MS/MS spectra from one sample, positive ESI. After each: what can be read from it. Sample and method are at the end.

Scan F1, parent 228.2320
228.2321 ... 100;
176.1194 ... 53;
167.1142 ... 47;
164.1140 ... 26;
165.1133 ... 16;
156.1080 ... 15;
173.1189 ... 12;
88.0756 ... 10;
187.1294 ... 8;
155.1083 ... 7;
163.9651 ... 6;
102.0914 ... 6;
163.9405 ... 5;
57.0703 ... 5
Ion formula C14H30NO+; adduct and structure open. A better scan would help confirm this. Much of the strong signal is not assigned to this ion. Elutes at 7.1 min.

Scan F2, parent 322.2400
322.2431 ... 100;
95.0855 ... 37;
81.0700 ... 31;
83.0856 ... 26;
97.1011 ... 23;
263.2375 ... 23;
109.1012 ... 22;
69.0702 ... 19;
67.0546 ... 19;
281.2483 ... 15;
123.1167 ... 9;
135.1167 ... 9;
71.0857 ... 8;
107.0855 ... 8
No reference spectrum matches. Formula: undetermined. By mass alone: 109.1012 C8H13+, 107.0855 C8H11+, 97.1011 C7H13+, 95.0855 C7H11+, 83.0856 C6H11+, 81.0700 C6H9+, 71.0857 C5H11+, 69.0702 C5H9+, 67.0546 C5H7+. Elutes at 7.1 min.

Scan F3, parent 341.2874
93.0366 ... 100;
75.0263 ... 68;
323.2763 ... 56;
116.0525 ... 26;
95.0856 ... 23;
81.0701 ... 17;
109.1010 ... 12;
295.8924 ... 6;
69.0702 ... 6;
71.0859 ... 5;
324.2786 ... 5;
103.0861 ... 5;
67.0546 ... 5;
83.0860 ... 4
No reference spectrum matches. Ranked ion formulas (unconfirmed): C21H41OS+ (score 0.18, explains 75%). Mass differences fit H2O to 323.2763. By mass alone: 109.1010 C8H13+, 95.0856 C7H11+, 81.0701 C6H9+, 69.0702 C5H9+. Elutes at 7.1 min.

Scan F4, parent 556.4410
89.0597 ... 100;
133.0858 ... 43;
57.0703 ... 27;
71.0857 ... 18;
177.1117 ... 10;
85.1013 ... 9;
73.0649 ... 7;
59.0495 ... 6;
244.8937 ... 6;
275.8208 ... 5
[M+NH4]+ of C28H58O9; probably Octaethylene glycol monododecyl ether, CCCCCCCCCCCCOCCOCCOCCOCCOCCOCCOCCOCCO or a near isomer. Class: Organooxygen compounds. (p = 0.74). Elutes at 7.1 min.
Possible structures for C28H58O9 [M+NH4]+ (probability): Octaethylene glycol monododecyl ether, CCCCCCCCCCCCOCCOCCOCCOCCOCCOCCOCCOCCO (0.74); not listed (0.26)
Peak formulas, by exact mass: 57.0703: C4H9+; 59.0495: C3H7O+; 71.0857: C5H11+; 73.0649: C4H9O+; 85.1013: C6H13+; 89.0597: C4H9O2+; 133.0858: C6H13O3+; 177.1117: C8H17O4+

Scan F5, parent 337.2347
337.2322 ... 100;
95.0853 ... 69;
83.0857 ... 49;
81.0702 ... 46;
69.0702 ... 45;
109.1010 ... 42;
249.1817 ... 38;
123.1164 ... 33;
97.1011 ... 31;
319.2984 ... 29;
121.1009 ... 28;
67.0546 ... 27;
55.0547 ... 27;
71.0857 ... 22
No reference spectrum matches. Ranked ion formulas (unconfirmed): C18H34NaO4+ (score 0.08, explains 92%). By mass alone: 123.1164 C9H15+, 121.1009 C9H13+, 109.1010 C8H13+, 97.1011 C7H13+, 95.0853 C7H11+, 83.0857 C6H11+, 81.0702 C6H9+, 71.0857 C5H11+, 69.0702 C5H9+, 67.0546 C5H7+, 55.0547 C4H7+. Elutes at 7.1 min.

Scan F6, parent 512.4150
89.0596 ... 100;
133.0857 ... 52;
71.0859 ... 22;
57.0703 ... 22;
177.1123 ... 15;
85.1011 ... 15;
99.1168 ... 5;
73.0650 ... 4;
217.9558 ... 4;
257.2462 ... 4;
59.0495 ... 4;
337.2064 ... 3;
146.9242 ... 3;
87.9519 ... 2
Tentatively Dodecylheptaglycol, CCCCCCCCCCCCOCCOCCOCCOCCOCCOCCOCCO or a related isomer (C26H54O8, [M+NH4]+). Class: Organooxygen compounds. (p = 0.52). Elutes at 7.1 min.
Possible structures for C26H54O8 [M+NH4]+ (probability): Dodecylheptaglycol, CCCCCCCCCCCCOCCOCCOCCOCCOCCOCCOCCO (0.52); not listed (0.48)
Peak formulas, by exact mass: 57.0703: C4H9+; 71.0859: C5H11+; 85.1011: C6H13+; 89.0596: C4H9O2+; 99.1168: C7H15+; 133.0857: C6H13O3+; 177.1123: C8H17O4+

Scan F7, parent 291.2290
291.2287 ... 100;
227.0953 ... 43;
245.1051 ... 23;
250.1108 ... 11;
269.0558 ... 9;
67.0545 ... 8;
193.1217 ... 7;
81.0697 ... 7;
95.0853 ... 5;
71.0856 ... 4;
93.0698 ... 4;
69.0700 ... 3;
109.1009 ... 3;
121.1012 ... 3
Ion formula probably C17H32NaO2+. Elutes at 7.1 min.

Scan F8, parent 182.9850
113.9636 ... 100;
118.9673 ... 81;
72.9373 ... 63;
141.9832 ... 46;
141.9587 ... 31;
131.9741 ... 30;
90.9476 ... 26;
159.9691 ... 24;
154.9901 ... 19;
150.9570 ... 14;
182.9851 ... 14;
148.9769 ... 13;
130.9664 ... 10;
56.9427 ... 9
Reads as inorganic or metal-containing ion. (p = 0.80). Elutes at 7.1 min.

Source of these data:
Organism: Mus musculus
MS platform: Q Exactive
Strain: C57BL/6N
Health: healthy
Method: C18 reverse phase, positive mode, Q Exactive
Treatment: control (no sleep deprivation)
Material: serum
Extract: methanol-water (4:1)
Dataset: ONR Primary - plasma
